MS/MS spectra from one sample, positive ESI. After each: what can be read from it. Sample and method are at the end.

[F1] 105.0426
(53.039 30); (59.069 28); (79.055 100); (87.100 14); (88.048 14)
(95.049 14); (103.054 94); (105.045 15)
No formula scored well. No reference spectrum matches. Retention time: 37.1 min.

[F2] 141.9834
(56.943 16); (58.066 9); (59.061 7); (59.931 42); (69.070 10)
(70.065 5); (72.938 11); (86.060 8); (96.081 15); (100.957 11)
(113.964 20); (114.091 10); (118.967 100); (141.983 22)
No formula scored well. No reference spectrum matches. Retention time: 37.1 min.

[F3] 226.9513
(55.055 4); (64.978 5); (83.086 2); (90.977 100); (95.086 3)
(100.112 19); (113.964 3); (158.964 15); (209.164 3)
Reads as salt cluster ion (C3H3O6Na4+). Estimated probability 0.97. Retention time: 37.1 min.

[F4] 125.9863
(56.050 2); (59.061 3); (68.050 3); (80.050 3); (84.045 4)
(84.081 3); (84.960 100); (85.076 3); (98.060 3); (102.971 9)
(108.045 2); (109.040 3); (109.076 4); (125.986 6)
Reads as calcium adduct ion (CaC3H4NO2+). Estimated probability 0.65. Retention time: 37.1 min.

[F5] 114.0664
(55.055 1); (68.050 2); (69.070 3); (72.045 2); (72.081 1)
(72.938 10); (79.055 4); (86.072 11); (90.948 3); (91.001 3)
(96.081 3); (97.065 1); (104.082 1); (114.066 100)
[M+H]+ of C4H7N3O; a weak lead is Creatinine, CN1CC(=O)NC1=N or something close to it. Retention time: 37.1 min.

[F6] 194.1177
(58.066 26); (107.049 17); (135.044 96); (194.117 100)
[M]+ of C11H16NO2; best candidate, uncertain: (4-carboxyphenyl)methyl-trimethylazanium, C[N+](C)(C)Cc1ccc(C(=O)O)cc1. Estimated probability 0.58. Retention time: 37.1 min.
Peak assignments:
58.066 C3H8N+
107.049 C7H7O+
135.044 C8H7O2+
194.117 C11H16NO2+ precursor
Chance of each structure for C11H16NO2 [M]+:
(4-carboxyphenyl)methyl-trimethylazanium, C[N+](C)(C)Cc1ccc(C(=O)O)cc1 0.58
(3-carboxyphenyl)methyl-trimethylazanium, C[N+](C)(C)Cc1cccc(C(=O)O)c1 0.06
not listed 0.36

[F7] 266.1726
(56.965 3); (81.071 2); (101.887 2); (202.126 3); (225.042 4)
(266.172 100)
Ion formula C13H25NNaO3+; adduct and structure open. This ion alone may not settle the call. Retention time: 37.1 min.

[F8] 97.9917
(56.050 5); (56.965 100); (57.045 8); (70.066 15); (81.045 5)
No formula scored well. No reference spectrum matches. Retention time: 37.1 min.

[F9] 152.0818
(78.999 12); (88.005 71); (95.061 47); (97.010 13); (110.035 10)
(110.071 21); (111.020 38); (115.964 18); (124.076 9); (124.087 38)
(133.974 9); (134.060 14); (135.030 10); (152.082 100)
Tentative composition C7H10N3O+. Retention time: 37.2 min.

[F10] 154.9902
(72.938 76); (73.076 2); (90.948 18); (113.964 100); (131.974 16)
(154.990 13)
Reads as inorganic or metal-containing ion. Estimated probability 0.80. Retention time: 37.2 min.

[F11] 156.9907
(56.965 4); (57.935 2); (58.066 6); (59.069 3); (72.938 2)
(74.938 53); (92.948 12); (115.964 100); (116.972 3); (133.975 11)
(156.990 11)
Reads as inorganic or metal-containing ion. Estimated probability 0.80. Retention time: 37.2 min.

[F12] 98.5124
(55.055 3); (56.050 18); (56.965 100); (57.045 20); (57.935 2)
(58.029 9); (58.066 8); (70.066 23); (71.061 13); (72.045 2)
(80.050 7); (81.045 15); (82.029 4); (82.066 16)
No formula scored well. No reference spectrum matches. Retention time: 37.2 min.

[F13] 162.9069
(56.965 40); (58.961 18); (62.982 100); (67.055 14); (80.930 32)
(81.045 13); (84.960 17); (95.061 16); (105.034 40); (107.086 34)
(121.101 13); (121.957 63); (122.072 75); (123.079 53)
No formula scored well. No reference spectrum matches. Retention time: 37.2 min.

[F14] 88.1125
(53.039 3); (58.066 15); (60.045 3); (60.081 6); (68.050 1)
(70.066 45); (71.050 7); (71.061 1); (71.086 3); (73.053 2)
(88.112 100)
Ion C5H14N+, likely [M+H]+ of C5H13N; structure open. Retention time: 37.2 min.

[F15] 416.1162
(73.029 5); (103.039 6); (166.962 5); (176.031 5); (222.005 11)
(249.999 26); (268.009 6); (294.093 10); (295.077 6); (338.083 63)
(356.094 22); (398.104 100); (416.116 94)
Ion C15H23NNaO11+, likely [M+Na]+ of C15H23NO11; structure open. Retention time: 37.2 min.

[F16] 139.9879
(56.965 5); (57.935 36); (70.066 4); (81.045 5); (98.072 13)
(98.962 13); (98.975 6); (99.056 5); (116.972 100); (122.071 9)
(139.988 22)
No formula scored well. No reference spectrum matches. Retention time: 37.2 min.

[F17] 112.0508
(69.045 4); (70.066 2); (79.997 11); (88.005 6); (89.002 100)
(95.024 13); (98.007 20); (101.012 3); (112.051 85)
Tentative composition C4H6N3O+. Some main peaks are unassigned, so the spectrum may be mixed. Retention time: 37.2 min.

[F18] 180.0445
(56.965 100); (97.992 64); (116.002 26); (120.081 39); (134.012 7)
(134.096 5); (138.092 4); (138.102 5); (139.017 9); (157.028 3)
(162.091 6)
Reads as calcium adduct ion (CaC6H10N3O+). Estimated probability 0.77. Retention time: 37.2 min.

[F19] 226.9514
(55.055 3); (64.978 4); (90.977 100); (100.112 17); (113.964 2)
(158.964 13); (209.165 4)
Reads as salt cluster ion (C3H3O6Na4+). Estimated probability 0.97. Retention time: 37.3 min.

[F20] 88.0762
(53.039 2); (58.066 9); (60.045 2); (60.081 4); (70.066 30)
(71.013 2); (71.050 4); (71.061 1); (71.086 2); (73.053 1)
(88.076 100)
Ion C4H10NO+, likely [M+H]+ of C4H9NO; structure open. Estimated probability 0.82. Retention time: 37.3 min.
Peak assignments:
53.039 C4H5+
58.066 C3H8N+
60.045 C2H6NO+
60.081 C3H10N+
70.066 C4H8N+
71.050 C4H7O+
88.076 C4H10NO+ precursor
Chance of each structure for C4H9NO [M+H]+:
2-methylazetidin-2-ol, CC1(O)CCN1 0.07
3-aminobut-3-en-2-ol, C=C(N)C(C)O 0.05
1-imino-2-methylpropan-2-ol, CC(C)(O)C=N 0.03
not listed 0.85

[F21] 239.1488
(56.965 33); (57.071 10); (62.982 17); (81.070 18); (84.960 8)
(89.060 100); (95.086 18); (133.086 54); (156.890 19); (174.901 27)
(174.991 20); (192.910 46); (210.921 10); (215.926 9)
[M+H]+ of C10H22O6; best candidate, uncertain: pentaethylene glycol, OCCOCCOCCOCCOCCO. Estimated probability 0.63. Retention time: 37.3 min.
Peak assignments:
57.071 C4H9+
81.070 C6H9+
89.060 C4H9O2+
95.086 C7H11+
133.086 C6H13O3+
Chance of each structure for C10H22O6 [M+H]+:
pentaethylene glycol, OCCOCCOCCOCCOCCO 0.63
not listed 0.37

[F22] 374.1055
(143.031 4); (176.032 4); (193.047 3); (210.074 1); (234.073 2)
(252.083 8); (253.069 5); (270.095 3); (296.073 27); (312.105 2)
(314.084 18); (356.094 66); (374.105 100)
Ion C13H21NNaO10+, likely [M+Na]+ of C13H21NO10; structure open. Retention time: 37.3 min.

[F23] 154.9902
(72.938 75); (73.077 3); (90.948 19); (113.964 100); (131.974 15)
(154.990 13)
Reads as inorganic or metal-containing ion. Estimated probability 0.80. Retention time: 37.3 min.

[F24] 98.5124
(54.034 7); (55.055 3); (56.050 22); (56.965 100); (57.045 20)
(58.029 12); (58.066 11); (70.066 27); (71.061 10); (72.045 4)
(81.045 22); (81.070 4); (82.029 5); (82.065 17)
No formula scored well. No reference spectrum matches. Retention time: 37.4 min.

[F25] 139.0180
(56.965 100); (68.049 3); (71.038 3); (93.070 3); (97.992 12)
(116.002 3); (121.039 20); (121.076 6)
Reads as calcium adduct ion (CaC4H7N2O+). Estimated probability 0.92. Retention time: 37.4 min.

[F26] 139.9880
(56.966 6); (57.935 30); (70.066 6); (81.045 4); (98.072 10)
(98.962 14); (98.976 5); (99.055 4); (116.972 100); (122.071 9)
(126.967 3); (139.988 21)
No formula scored well. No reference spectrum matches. Retention time: 37.4 min.

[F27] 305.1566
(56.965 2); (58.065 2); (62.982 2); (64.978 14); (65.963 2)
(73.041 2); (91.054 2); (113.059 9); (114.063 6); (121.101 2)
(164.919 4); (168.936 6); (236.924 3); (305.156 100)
By mass alone: 121.101 C9H13+, 113.059 C6H9O2+, 91.054 C7H7+, 58.065 C3H8N+. Possible markers: 91.054 (benzyl or tropylium). No formula scored well. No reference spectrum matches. Retention time: 37.4 min.

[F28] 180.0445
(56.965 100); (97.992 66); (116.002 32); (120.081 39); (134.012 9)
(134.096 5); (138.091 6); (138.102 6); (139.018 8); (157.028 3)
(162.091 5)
Reads as calcium adduct ion (CaC6H10N3O+). Estimated probability 0.77. Retention time: 37.4 min.

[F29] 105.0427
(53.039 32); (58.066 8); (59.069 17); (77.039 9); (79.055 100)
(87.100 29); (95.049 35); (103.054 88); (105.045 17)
No formula scored well. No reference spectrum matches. Retention time: 37.4 min.

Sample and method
MS platform: Q Exactive Plus
Method: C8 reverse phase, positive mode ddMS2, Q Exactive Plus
Run type: blank
Title: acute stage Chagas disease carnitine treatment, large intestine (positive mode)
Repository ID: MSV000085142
